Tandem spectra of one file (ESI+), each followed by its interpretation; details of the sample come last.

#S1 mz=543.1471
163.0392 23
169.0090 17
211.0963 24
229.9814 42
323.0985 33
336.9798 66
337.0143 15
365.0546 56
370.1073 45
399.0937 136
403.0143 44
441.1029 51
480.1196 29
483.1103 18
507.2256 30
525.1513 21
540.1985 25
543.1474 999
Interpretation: Formula candidates: C22H27N2O14+ (79% of fragment height). Eluted at 64 s.

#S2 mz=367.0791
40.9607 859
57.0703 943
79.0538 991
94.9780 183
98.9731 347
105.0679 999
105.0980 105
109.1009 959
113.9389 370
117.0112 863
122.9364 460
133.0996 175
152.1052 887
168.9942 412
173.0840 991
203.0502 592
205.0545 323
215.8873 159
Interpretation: Fragments with one fitting formula: 109.1009 C8H13+, 79.0538 C6H7+, 57.0703 C4H9+. Eluted at 75 s.

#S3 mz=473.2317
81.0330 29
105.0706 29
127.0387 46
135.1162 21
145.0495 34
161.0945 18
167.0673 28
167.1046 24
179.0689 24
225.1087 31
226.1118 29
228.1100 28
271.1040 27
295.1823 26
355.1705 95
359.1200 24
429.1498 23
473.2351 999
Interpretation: Fragments with one fitting formula: 135.1162 C10H15+, 105.0706 C8H9+. Eluted at 83 s.

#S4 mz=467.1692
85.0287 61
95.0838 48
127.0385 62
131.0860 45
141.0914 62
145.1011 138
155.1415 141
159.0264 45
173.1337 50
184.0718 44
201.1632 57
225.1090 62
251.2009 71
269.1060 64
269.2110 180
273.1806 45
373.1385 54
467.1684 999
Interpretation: Fragments with one fitting formula: 145.1011 C11H13+, 141.0914 C8H13O2+, 131.0860 C10H11+, 85.0287 C4H5O2+. Eluted at 85 s.

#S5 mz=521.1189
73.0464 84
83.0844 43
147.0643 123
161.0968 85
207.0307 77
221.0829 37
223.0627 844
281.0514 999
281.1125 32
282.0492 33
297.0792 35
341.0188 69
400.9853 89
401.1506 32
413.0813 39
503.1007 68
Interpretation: Reads as siloxane background ion. Eluted at 237 s.

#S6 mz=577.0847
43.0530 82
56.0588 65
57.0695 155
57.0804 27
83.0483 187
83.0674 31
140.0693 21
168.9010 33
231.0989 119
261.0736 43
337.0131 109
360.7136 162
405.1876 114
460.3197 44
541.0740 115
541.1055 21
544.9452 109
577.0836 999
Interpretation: Mass differences fit HCl to 541.1055. Fragments with one fitting formula: 57.0695 C4H9+, 43.0530 C3H7+. Eluted at 238 s.

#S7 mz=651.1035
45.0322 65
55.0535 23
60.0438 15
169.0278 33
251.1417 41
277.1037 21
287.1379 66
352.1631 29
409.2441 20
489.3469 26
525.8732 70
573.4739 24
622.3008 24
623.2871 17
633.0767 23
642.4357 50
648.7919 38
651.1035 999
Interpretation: Fragments with one fitting formula: 60.0438 C2H6NO+, 55.0535 C4H7+, 45.0322 C2H5O+. Eluted at 290 s.

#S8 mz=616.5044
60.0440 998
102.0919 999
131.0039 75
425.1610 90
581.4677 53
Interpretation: Fragments with one fitting formula: 102.0919 C5H12NO+, 60.0440 C2H6NO+. Formula candidates: C35H71NO5P+ (72% of fragment height). Eluted at 415 s.

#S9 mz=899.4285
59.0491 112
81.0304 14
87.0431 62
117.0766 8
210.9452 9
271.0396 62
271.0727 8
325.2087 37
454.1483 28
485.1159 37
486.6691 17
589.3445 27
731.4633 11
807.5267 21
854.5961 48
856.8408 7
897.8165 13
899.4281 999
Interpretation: Fragments with one fitting formula: 87.0431 C4H7O2+, 59.0491 C3H7O+. Eluted at 485 s.

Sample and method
Species: Thapsia garganica
Preparation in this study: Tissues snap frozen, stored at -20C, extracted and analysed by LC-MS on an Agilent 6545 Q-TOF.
Project: Thapsia Chemical Defense
